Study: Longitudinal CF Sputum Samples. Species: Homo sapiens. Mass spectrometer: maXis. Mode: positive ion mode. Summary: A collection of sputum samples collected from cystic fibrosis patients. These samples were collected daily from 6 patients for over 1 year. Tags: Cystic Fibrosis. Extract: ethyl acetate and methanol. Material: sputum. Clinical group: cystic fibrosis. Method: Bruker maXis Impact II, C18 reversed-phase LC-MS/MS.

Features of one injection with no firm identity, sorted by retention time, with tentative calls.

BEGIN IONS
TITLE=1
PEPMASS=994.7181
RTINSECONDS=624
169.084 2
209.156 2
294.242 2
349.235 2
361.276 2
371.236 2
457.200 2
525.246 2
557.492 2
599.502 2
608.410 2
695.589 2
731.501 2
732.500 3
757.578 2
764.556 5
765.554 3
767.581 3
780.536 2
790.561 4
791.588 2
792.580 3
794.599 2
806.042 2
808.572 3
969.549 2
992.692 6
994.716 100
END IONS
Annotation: Best ion formula, uncertain: C54H101NNaO13+. Another ion of the same compound would help confirm this.
Annotated peaks: 994.716 = C54H101NNaO13+ precursor | 808.572 = C40H83NNaO13+ (loss of C14H18) | 794.599 = C42H84NO12+ | 791.588 = C43H83O12+ | 790.561 = C40H81NNaO12+ | 780.536 = C42H77NaO11+• | 757.578 = C41H82NaO10+ | 732.500 = C40H71NNaO9+ | 608.410 = C32H59NNaO8+ | 371.236 = C27H31O+ | 361.276 = C26H35N+• | 294.242 = C18H32NO2+ | 169.084 = C7H14NaO3+

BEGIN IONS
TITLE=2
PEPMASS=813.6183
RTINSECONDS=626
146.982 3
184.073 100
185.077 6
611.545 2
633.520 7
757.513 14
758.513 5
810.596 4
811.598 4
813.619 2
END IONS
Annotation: [M+H]+ of PC 38:3, C46H86NO8P. The selected precursor is its M+1 isotope peak.

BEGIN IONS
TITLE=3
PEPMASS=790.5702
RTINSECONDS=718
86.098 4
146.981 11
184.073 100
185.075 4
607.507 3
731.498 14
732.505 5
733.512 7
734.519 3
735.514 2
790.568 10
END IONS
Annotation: Best ion formula, uncertain: C44H82NNaO7P+.
Annotated peaks: 790.568 = C44H82NNaO7P+ precursor | 733.512 = C41H75NaO7P+ (loss of C3H7N) | 731.498 = C41H73NaO7P+ (loss of C3H9N) | 146.981 = C2H5NaO4P+

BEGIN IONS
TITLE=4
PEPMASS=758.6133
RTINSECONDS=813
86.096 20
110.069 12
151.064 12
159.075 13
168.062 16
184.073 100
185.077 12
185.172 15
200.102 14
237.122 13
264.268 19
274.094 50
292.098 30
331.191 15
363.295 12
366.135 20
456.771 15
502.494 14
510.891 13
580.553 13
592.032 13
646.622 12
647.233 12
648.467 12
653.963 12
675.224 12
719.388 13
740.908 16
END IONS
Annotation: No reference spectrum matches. No formula scored well. Small ions: 86.096 C5H12N+.
